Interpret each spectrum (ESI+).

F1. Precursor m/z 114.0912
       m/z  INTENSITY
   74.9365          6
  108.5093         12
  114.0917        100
Composition C6H12NO+; not identified further. This scan alone may not settle the call. RT = 9.7 min

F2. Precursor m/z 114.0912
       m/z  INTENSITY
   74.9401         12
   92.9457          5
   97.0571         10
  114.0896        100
Composition C6H12NO+; not identified further. RT = 9.8 min

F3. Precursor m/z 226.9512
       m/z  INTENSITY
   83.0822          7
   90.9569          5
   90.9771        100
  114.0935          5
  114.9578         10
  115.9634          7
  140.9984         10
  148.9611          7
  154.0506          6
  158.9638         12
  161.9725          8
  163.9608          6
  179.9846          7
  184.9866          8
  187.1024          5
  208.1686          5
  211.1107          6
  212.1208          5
Reads as salt cluster ion (C3H3O6Na4+). This scan alone may not settle the call. Confidence 0.95. RT = 9.9 min

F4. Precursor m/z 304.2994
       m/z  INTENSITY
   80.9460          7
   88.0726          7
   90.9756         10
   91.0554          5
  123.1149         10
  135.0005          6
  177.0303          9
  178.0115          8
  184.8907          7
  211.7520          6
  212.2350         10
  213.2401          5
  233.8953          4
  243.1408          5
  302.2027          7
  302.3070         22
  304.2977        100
Ion formula probably C21H38N+. RT = 9.9 min

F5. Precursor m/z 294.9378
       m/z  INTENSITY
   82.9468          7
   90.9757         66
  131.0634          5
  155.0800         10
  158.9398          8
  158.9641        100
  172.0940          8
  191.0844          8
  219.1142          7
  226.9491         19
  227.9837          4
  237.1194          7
Reads as inorganic or metal-containing ion. Confidence 0.80. RT = 9.9 min

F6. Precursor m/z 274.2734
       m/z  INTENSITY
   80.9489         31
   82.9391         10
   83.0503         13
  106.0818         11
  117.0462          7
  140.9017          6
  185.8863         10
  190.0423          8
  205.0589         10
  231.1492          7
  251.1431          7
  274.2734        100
Ion formula probably C16H36NO2+. RT = 9.9 min

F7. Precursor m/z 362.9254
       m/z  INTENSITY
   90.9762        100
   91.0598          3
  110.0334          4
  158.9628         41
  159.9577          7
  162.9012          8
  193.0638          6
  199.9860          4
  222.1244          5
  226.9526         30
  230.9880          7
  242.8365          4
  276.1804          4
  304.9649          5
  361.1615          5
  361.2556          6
Reads as inorganic or metal-containing ion. Confidence 0.80. RT = 10.0 min

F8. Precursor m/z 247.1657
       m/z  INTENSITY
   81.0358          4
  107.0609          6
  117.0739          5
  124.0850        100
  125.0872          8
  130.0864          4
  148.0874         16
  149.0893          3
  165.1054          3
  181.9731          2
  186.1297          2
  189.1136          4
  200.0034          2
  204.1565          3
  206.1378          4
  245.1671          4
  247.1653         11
Ion formula probably C12H19N6+. This scan alone may not settle the call. Much of the strong signal is not assigned to this ion. RT = 10.0 min

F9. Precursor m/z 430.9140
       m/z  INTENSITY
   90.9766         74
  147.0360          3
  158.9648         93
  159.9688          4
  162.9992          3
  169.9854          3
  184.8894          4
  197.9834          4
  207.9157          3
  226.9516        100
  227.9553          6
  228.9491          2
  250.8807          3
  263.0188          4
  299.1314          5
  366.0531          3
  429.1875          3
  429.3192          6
Reads as salt cluster ion (C6H6O12Na7+). Confidence 0.84. RT = 10.0 min

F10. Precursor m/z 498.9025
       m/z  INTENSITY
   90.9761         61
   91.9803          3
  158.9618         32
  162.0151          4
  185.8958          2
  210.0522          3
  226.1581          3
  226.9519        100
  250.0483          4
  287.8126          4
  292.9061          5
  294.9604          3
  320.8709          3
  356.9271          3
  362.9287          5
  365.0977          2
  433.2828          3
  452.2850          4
Reads as salt cluster ion (C7H3O10F6Na6+). Confidence 0.96. RT = 10.0 min

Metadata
Study organism: Homo sapiens
Mass spectrometer: maXis
Material: culture supernatant
Method: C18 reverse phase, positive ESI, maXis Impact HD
Medium: reinforced clostridial medium
Extract: SPE, 100% methanol elution
Strain: Propionibacterium acnes HL002PA2
Setting: anaerobic
Study: HMP cultures full set
